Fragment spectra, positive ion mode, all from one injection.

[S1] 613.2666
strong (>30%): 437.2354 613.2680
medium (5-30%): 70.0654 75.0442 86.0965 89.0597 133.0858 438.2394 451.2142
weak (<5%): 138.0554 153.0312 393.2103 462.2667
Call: Likely formula C24H46O16 ([M+Na]+, ion C24H46NaO16+). Another ion of the same compound would help confirm this. (p = 0.86). tR 149 s.
Peaks: 75.0442 C3H7O2+ | 89.0597 C4H9O2+ | 437.2354 C18H38NaO10+ | 451.2142 C18H36NaO11+ | 613.2680 C24H46NaO16+ precursor

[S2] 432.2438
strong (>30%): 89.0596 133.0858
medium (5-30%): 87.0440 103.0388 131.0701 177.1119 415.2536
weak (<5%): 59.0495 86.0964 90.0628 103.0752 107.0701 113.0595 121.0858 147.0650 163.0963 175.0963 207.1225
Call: Tentative composition C17H38NO11+. (p = 0.69). tR 150 s.
Candidates for C17H34O11 [M+NH4]+, with the chance of each: O=C(O)OCCOCCOCCOCCOCCOCCOCCOCCO 0.49 | not listed 0.51
Peaks: 87.0440 C4H7O2+ | 89.0596 C4H9O2+ | 103.0388 C4H7O3+ | 103.0752 C5H11O2+ | 131.0701 C6H11O3+ | 177.1119 C8H17O4+

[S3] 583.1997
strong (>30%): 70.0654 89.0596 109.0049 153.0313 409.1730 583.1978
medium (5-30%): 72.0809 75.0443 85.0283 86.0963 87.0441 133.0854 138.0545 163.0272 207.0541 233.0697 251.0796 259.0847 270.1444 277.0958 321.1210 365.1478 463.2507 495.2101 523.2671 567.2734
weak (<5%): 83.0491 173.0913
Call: By mass alone: 173.0913 C7H13N2O3+, 89.0596 C4H9O2+, 87.0441 C4H7O2+, 86.0963 C5H12N+, 85.0283 C4H5O2+, 83.0491 C5H7O+, 75.0443 C3H7O2+, 72.0809 C4H10N+, 70.0654 C4H8N+. Formula: undetermined. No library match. tR 151 s.

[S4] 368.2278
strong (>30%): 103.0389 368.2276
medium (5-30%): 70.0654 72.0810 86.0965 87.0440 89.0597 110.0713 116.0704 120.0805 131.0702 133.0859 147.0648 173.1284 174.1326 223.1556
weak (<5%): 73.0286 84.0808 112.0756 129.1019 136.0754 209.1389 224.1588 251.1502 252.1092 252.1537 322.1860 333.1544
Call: Tentative composition C16H34NO8+. Another ion of the same compound would help confirm this. (p = 0.68). tR 152 s.
Peaks: 70.0654 C4H8N+ | 72.0810 C4H10N+ | 73.0286 C3H5O2+ | 84.0808 C5H10N+ | 86.0965 C5H12N+ | 87.0440 C4H7O2+ | 89.0597 C4H9O2+ | 103.0389 C4H7O3+ | 116.0704 C5H10NO2+ | 120.0805 C8H10N+ | 131.0702 C6H11O3+ | 136.0754 C8H10NO+ | 147.0648 C6H11O4+ | 209.1389 C9H21O5+ | 223.1556 C13H21NO2+• | 322.1860 C14H28NO7+ (loss of C2H6O) | 368.2276 C16H34NO8+ precursor

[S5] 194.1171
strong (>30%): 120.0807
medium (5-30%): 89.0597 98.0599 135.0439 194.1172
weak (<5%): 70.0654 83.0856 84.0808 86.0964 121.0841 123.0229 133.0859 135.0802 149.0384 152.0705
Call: Likely Ethyl L-phenylalanate, CCOC(=O)C(N)Cc1ccccc1 (C11H15NO2, [M+H]+). (p = 0.76). tR 154 s.
Candidates for C11H15NO2 [M+H]+, with the chance of each: Ethyl L-phenylalanate, CCOC(=O)C(N)Cc1ccccc1 0.76 | not listed 0.24
Peaks: 98.0599 C5H8NO+ (loss of C6H8O) | 120.0807 C8H10N+ phenylalanine immonium | 135.0439 C8H7O2+ (loss of C3H9N) | 194.1172 C11H16NO2+ precursor

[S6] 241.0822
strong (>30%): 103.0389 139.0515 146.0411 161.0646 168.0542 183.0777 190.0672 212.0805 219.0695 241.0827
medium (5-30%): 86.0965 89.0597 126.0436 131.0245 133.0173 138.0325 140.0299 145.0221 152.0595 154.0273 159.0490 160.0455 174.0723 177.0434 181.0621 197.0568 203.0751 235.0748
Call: Mass differences fit C2H4O2 to 181.0621. By mass alone: 103.0389 C4H7O3+, 89.0597 C4H9O2+. Formula: undetermined. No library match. tR 155 s.

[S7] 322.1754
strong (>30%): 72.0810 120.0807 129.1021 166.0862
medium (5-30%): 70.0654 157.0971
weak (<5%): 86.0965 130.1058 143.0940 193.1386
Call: [M+H]+ of C16H23N3O4; a weak lead is Val-Gly-Phe, CC(C)C(N)C(=O)NCC(=O)NC(Cc1ccccc1)C(=O)O or something close to it. (p = 0.68). tR 158 s.
Candidates for C16H23N3O4 [M+H]+, with the chance of each: Val-Gly-Phe, CC(C)C(N)C(=O)NCC(=O)NC(Cc1ccccc1)C(=O)O 0.68 | not listed 0.32
Peaks: 70.0654 C4H8N+ | 72.0810 C4H10N+ | 120.0807 C8H10N+ | 129.1021 C6H13N2O+ | 157.0971 C7H13N2O2+ | 166.0862 C9H12NO2+

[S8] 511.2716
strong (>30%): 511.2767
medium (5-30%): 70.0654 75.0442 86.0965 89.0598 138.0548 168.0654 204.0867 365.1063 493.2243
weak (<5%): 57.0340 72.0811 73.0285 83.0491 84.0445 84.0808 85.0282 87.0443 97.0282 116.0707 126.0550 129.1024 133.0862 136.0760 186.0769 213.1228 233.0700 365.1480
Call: By mass alone: 168.0654 C8H10NO3+, 138.0548 C7H8NO2+, 136.0760 C8H10NO+, 129.1024 C6H13N2O+, 126.0550 C6H8NO2+, 116.0707 C5H10NO2+, 97.0282 C5H5O2+, 89.0598 C4H9O2+, 87.0443 C4H7O2+, 86.0965 C5H12N+, 85.0282 C4H5O2+, 84.0808 C5H10N+, 84.0445 C4H6NO+, 83.0491 C5H7O+, 75.0442 C3H7O2+, 73.0285 C3H5O2+, 72.0811 C4H10N+, 70.0654 C4H8N+, 57.0340 C3H5O+. Formula: undetermined. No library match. tR 158 s.

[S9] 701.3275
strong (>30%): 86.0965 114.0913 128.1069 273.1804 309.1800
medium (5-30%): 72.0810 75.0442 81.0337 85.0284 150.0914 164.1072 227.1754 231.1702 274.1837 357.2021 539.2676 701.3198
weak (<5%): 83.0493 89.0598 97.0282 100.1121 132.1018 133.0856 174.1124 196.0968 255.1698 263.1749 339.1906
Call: By mass alone: 164.1072 C10H14NO+, 150.0914 C9H12NO+, 128.1069 C7H14NO+, 114.0913 C6H12NO+, 86.0965 C5H12N+, 85.0284 C4H5O2+, 81.0337 C5H5O+, 75.0442 C3H7O2+, 72.0810 C4H10N+. Formula candidates: C36H49N2O12+, score 0.22. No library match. tR 159 s.

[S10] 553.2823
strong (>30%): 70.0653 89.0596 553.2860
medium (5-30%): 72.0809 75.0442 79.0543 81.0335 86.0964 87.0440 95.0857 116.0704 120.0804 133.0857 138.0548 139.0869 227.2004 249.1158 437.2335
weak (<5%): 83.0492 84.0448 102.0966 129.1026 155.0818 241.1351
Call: By mass alone: 155.0818 C7H11N2O2+, 139.0869 C7H11N2O+, 138.0548 C7H8NO2+, 129.1026 C6H13N2O+, 120.0804 C8H10N+, 116.0704 C5H10NO2+, 95.0857 C7H11+, 89.0596 C4H9O2+, 87.0440 C4H7O2+, 86.0964 C5H12N+, 84.0448 C4H6NO+, 83.0492 C5H7O+, 81.0335 C5H5O+, 79.0543 C6H7+, 75.0442 C3H7O2+, 72.0809 C4H10N+, 70.0653 C4H8N+. Formula: undetermined. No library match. tR 161 s.

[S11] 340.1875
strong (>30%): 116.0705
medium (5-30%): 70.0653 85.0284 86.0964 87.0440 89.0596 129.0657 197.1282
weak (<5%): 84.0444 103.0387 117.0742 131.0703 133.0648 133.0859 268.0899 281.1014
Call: [M+H]+ of C16H25N3O5; a weak lead is CCC(C)C(NC(=O)C1CCC(=O)N1)C(=O)N1CCCC1C(=O)O or something close to it. (p = 0.58). tR 161 s.
Candidates for C16H25N3O5 [M+H]+, with the chance of each: CCC(C)C(NC(=O)C1CCC(=O)N1)C(=O)N1CCCC1C(=O)O 0.58 | CC(C)CC(NC(=O)C1CCC(=O)N1)C(=O)N1CCCC1C(=O)O 0.11 | not listed 0.31
Peaks: 70.0653 C4H8N+ | 84.0444 C4H6NO+ | 85.0284 C4H5O2+ | 86.0964 C5H12N+ | 87.0440 C4H7O2+ | 89.0596 C4H9O2+ | 116.0705 C5H10NO2+ | 129.0657 C5H9N2O2+ | 197.1282 C10H17N2O2+

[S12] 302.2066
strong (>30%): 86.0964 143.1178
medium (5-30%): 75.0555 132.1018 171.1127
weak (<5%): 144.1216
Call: [M+H]+ of C14H27N3O4; a weak lead is Gly-Leu-Ile, CCC(C)C(NC(=O)C(CC(C)C)NC(=O)CN)C(=O)O or something close to it. (p = 0.50). tR 165 s.
Candidates for C14H27N3O4 [M+H]+, with the chance of each: Gly-Ile-Ile, CCC(C)C(NC(=O)C(NC(=O)CN)C(C)CC)C(=O)O 0.17 | Gly-Leu-Ile, CCC(C)C(NC(=O)C(CC(C)C)NC(=O)CN)C(=O)O 0.05 | Gly-Ile-Leu, CCC(C)C(NC(=O)CN)C(=O)NC(CC(C)C)C(=O)O 0.04 | not listed 0.74
Peaks: 75.0555 C2H7N2O+ | 86.0964 C5H12N+ | 132.1018 C6H14NO2+ | 143.1178 C7H15N2O+ | 171.1127 C8H15N2O2+

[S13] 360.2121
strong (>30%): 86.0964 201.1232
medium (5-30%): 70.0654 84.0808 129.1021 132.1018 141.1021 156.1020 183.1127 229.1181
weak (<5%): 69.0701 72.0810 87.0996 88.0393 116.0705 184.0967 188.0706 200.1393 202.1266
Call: [M+H]+ of C16H29N3O6; a weak lead is Asp-Leu-Ile, CCC(C)C(NC(=O)C(CC(C)C)NC(=O)C(N)CC(=O)O)C(=O)O or something close to it. Class: Polypeptides. (p = 0.51). tR 166 s.
Candidates for C16H29N3O6 [M+H]+, with the chance of each: Asp-Ile-Ile, CCC(C)C(NC(=O)C(NC(=O)C(N)CC(=O)O)C(C)CC)C(=O)O 0.11 | Asp-Leu-Ile, CCC(C)C(NC(=O)C(CC(C)C)NC(=O)C(N)CC(=O)O)C(=O)O 0.08 | Asp-Leu-Leu, CC(C)CC(NC(=O)C(CC(C)C)NC(=O)C(N)CC(=O)O)C(=O)O 0.07 | Asp-Ile-Leu, CCC(C)C(NC(=O)C(N)CC(=O)O)C(=O)NC(CC(C)C)C(=O)O 0.07 | not listed 0.67
Peaks: 70.0654 C4H8N+ | 72.0810 C4H10N+ | 84.0808 C5H10N+ | 86.0964 C5H12N+ | 88.0393 C3H6NO2+ | 129.1021 C6H13N2O+ | 132.1018 C6H14NO2+ | 141.1021 C7H13N2O+ | 156.1020 C8H14NO2+ | 183.1127 C9H15N2O2+ | 201.1232 C9H17N2O3+ | 229.1181 C10H17N2O4+

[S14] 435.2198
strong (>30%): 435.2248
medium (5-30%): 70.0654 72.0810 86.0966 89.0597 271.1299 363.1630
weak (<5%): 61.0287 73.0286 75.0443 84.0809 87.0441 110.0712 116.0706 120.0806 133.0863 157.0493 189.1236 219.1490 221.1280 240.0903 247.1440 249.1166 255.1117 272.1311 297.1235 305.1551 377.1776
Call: By mass alone: 120.0806 C8H10N+, 116.0706 C5H10NO2+, 110.0712 C5H8N3+, 89.0597 C4H9O2+, 87.0441 C4H7O2+, 86.0966 C5H12N+, 84.0809 C5H10N+, 75.0443 C3H7O2+, 72.0810 C4H10N+, 70.0654 C4H8N+. Formula: undetermined. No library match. tR 168 s.

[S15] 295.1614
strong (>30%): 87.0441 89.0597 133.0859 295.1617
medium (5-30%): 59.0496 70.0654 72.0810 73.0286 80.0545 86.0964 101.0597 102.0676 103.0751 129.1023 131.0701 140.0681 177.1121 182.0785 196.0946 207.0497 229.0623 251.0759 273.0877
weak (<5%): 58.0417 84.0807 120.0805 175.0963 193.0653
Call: By mass alone: 131.0701 C6H11O3+, 129.1023 C6H13N2O+, 103.0751 C5H11O2+, 101.0597 C5H9O2+, 89.0597 C4H9O2+, 87.0441 C4H7O2+, 86.0964 C5H12N+, 73.0286 C3H5O2+, 72.0810 C4H10N+, 70.0654 C4H8N+, 59.0496 C3H7O+. Formula: undetermined. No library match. tR 169 s.

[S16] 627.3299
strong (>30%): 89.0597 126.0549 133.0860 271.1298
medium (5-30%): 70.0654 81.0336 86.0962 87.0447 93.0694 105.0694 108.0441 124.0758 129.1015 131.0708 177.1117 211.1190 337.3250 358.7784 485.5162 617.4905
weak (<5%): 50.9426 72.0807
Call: By mass alone: 131.0708 C6H11O3+, 126.0549 C6H8NO2+, 124.0758 C7H10NO+, 108.0441 C6H6NO+, 105.0694 C8H9+, 93.0694 C7H9+, 89.0597 C4H9O2+, 87.0447 C4H7O2+, 86.0962 C5H12N+, 81.0336 C5H5O+, 70.0654 C4H8N+. Formula: undetermined. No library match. tR 170 s.

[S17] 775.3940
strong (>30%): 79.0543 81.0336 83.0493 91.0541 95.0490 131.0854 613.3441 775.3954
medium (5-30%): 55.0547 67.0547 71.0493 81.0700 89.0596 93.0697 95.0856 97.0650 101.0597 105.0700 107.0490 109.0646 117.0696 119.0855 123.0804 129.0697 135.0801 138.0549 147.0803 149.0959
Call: Mass differences fit C6H10O5 to 613.3441. By mass alone: 149.0959 C10H13O+, 138.0549 C7H8NO2+, 135.0801 C9H11O+, 131.0854 C10H11+, 129.0697 C10H9+, 123.0804 C8H11O+, 119.0855 C9H11+, 117.0696 C9H9+, 109.0646 C7H9O+, 107.0490 C7H7O+, 105.0700 C8H9+, 101.0597 C5H9O2+, 97.0650 C6H9O+, 95.0856 C7H11+, 95.0490 C6H7O+, 93.0697 C7H9+, 91.0541 C7H7+, 89.0596 C4H9O2+, 83.0493 C5H7O+, 81.0700 C6H9+, 81.0336 C5H5O+, 79.0543 C6H7+, 71.0493 C4H7O+, 67.0547 C5H7+, 55.0547 C4H7+. Formula: undetermined. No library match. tR 173 s.

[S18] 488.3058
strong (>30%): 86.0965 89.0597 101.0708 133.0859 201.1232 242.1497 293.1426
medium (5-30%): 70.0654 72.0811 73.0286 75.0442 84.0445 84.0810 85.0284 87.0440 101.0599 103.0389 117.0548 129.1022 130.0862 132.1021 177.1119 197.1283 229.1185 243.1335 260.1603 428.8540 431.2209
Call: Tentative composition C21H46NO11+. A better scan would help confirm this. (p = 0.76). tR 174 s.
Peaks: 73.0286 C3H5O2+ | 75.0442 C3H7O2+ | 85.0284 C4H5O2+ | 87.0440 C4H7O2+ | 89.0597 C4H9O2+ | 101.0599 C5H9O2+ | 103.0389 C4H7O3+ | 117.0548 C5H9O3+ | 177.1119 C8H17O4+

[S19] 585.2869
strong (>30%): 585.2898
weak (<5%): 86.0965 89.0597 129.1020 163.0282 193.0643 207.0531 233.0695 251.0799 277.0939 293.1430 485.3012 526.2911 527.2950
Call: By mass alone: 129.1020 C6H13N2O+, 89.0597 C4H9O2+, 86.0965 C5H12N+. Formula: undetermined. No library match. tR 176 s.

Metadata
Source: Homo sapiens
Mass spectrometer: Q Exactive
Study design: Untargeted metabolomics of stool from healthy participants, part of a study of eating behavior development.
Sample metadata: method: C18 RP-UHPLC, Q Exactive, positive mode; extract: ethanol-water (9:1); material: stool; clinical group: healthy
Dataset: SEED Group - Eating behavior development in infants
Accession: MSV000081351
